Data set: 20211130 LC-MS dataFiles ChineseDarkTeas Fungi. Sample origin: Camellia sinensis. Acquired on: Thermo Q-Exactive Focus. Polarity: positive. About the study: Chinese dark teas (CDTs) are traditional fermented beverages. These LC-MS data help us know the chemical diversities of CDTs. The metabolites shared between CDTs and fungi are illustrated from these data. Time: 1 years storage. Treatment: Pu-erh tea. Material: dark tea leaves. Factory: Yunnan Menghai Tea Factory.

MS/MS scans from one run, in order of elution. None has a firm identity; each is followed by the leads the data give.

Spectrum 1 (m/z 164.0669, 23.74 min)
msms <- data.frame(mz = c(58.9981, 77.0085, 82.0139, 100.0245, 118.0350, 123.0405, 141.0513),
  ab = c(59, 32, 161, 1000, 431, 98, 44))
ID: Reads as magnesium adduct ion (MgC6H10N3O+).

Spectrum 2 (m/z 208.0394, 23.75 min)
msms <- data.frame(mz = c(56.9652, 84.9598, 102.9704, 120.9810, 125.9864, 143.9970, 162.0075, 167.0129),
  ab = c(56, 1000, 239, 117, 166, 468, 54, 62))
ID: Reads as calcium adduct ion (CaC7H10N3O2+).

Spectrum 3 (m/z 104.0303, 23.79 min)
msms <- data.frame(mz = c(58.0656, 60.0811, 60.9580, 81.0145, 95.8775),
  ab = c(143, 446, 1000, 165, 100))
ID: Unassigned.
